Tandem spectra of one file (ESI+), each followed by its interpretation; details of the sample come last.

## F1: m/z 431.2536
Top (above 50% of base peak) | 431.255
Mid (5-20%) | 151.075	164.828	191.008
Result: Ion formula probably C20H41NaO6P+. A better scan would help confirm this. It comes off at 480 s.
Ranked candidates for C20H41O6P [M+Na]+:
- CCCCCCCCCCCCCCCC1OCC(COP(=O)(O)OC)O1 (in silico), p=12%
- none of these, p=88%
Assigned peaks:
- 151.075 C9H11O2+
- 191.008 C4H9NaO5P+
- 431.255 C20H41NaO6P+ (precursor)

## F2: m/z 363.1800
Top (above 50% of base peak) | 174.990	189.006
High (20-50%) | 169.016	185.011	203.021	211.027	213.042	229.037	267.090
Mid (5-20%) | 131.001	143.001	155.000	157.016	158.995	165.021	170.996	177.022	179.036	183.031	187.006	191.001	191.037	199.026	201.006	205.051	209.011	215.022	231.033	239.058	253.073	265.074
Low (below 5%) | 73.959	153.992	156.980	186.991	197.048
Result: Reads as metal adduct ion. It comes off at 480 s.

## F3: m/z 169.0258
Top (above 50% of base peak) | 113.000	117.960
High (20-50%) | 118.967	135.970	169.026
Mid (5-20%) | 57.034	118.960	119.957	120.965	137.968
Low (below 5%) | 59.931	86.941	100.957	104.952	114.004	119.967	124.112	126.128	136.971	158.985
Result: Ion formula C4H10O5P+; adduct and structure open. A better scan would help confirm this. It comes off at 483 s.

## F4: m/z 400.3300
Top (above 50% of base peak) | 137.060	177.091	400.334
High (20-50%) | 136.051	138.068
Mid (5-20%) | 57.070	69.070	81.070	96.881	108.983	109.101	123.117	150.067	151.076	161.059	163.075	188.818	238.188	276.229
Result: By mass alone: 151.076 C9H11O2+, 123.117 C9H15+, 109.101 C8H13+, 81.070 C6H9+, 69.070 C5H9+, 57.070 C4H9+. Formula: undetermined. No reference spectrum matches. It comes off at 485 s.

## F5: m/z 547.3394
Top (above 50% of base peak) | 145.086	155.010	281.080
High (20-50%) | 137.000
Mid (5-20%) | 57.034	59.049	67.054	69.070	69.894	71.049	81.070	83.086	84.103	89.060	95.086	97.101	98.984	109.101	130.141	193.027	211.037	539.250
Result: Ion C28H52O8P+, likely [M+H]+ of C28H51O8P; structure open. Class: Glycerophospholipids. It comes off at 488 s.
Assigned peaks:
- 57.034 C3H5O+
- 59.049 C3H7O+
- 67.054 C5H7+
- 69.070 C5H9+
- 71.049 C4H7O+
- 81.070 C6H9+
- 83.086 C6H11+
- 95.086 C7H11+
- 97.101 C7H13+
- 98.984 H4O4P+
- 109.101 C8H13+
- 137.000 C3H6O4P+
- 145.086 C7H13O3+
- 155.010 C3H8O5P+
- 193.027 C6H10O5P+
- 211.037 C6H12O6P+
- 281.080 C10H18O7P+

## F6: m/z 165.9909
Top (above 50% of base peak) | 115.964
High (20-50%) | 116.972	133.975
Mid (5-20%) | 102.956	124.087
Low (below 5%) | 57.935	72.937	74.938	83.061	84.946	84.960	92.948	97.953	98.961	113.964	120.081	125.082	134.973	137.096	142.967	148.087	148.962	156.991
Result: Reads as inorganic or metal-containing ion. It comes off at 488 s.

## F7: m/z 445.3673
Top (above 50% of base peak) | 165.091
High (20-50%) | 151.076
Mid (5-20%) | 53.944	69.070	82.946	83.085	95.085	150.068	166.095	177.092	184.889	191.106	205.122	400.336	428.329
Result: Ion C29H49O3+, likely [M+H]+ of C29H48O3; structure open. Class: Prenol lipids. It comes off at 490 s.
Ranked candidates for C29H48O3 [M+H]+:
- Cc1c(C)c2c(c(C)c1O)CC(=O)C(C)(CCCC(C)CCCC(C)CCCC(C)C)O2, p=10%
- Cc1c(C)c2c(c(C=O)c1O)CCC(C)(CCCC(C)CCCC(C)CCCC(C)C)O2, p=7%
- Cc1c(C)c2c(c(C)c1O)CCC(C)(CCCC(C)CCCC(C)CCCC(C)C=O)O2 (in silico), p=3%
- none of these, p=80%
Assigned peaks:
- 69.070 C5H9+
- 83.085 C6H11+
- 95.085 C7H11+
- 151.076 C9H11O2+
- 165.091 C10H13O2+
- 191.106 C12H15O2+
- 205.122 C13H17O2+

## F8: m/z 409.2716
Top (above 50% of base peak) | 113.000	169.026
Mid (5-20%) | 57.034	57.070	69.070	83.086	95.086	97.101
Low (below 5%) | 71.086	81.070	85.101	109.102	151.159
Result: Ion C20H42O6P+, likely [M+H]+ of C20H41O6P; structure open. It comes off at 491 s.
Ranked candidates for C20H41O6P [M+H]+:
- CCCCCCCCCCCCCCCC1OCC(COP(=O)(O)OC)O1 (in silico), p=19%
- none of these, p=81%
Assigned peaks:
- 57.034 C3H5O+
- 57.070 C4H9+
- 69.070 C5H9+
- 71.086 C5H11+
- 83.086 C6H11+
- 95.086 C7H11+
- 97.101 C7H13+
- 113.000 CH6O4P+
- 169.026 C4H10O5P+

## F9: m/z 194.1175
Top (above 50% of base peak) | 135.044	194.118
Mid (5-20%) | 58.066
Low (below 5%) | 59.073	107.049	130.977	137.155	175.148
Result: [M]+ of C11H16NO2; best candidate, uncertain: (4-carboxyphenyl)methyl-trimethylazanium, C[N+](C)(C)Cc1ccc(C(=O)O)cc1. It comes off at 492 s.
Ranked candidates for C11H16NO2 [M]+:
- (4-carboxyphenyl)methyl-trimethylazanium, C[N+](C)(C)Cc1ccc(C(=O)O)cc1, p=58%
- (3-carboxyphenyl)methyl-trimethylazanium, C[N+](C)(C)Cc1cccc(C(=O)O)c1, p=6%
- none of these, p=36%
Assigned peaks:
- 58.066 C3H8N+
- 135.044 C8H7O2+ loss of C3H9N
- 194.118 C11H16NO2+ (precursor)

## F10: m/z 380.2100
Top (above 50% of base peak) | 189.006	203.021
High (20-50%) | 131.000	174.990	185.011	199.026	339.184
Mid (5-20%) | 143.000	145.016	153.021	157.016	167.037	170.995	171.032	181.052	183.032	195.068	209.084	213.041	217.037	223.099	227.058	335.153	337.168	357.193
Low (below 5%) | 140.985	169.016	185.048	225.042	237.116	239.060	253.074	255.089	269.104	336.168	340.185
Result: Reads as metal adduct ion. It comes off at 494 s.

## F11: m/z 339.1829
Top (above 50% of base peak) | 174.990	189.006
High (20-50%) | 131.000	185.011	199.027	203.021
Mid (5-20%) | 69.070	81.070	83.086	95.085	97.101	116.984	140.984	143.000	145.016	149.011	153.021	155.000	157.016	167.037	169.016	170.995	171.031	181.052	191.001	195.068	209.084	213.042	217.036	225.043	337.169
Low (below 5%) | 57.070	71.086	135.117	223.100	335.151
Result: Probably not a sample metabolite as such: nickel adduct ion, NiC18H33O2+. It comes off at 494 s.

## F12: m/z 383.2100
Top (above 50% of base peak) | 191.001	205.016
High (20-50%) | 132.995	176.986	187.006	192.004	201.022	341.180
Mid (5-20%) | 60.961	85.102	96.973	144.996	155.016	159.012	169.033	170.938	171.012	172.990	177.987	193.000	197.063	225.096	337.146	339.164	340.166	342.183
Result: By mass alone: 85.102 C6H13+. Tentative formulas, best first: C17H35O7S+ 0.34. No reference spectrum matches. It comes off at 495 s.

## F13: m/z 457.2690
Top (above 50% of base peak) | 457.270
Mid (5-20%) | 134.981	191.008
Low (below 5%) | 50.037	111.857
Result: Ion formula probably C22H43NaO6P+. It comes off at 497 s.
Ranked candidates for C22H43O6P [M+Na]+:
- (4-octadecanoyloxy-3-oxobutyl)phosphonic acid, CCCCCCCCCCCCCCCCCC(=O)OCC(=O)CCP(=O)(O)O, p=19%
- none of these, p=81%
Assigned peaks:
- 134.981 CH5NaO4P+
- 191.008 C4H9NaO5P+
- 457.270 C22H43NaO6P+ (precursor)

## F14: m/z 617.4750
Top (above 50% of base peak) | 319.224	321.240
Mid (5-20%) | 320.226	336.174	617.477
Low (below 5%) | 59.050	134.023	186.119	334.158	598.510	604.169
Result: Ion C36H66NaO6+, likely [M+Na]+ of C36H66O6; structure open. It comes off at 500 s.
Assigned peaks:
- 319.224 C18H32NaO3+
- 321.240 C18H34NaO3+
- 617.477 C36H66NaO6+ (precursor)

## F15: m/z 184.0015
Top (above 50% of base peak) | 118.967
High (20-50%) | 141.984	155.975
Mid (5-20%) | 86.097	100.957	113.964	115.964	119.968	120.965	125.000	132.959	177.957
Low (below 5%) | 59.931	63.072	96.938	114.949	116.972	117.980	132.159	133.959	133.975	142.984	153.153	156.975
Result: Reads as inorganic or metal-containing ion. It comes off at 504 s.

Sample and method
Sample origin: Mus musculus
Instrument: Q Exactive
Preparation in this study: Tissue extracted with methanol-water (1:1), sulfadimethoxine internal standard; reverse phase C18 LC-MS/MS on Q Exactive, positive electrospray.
Run details: method: reverse phase C18, positive ESI, Q Exactive; extract: methanol-water (1:1); material: caecum
Study: ABX 3D Mouse Plates 1-16
Repository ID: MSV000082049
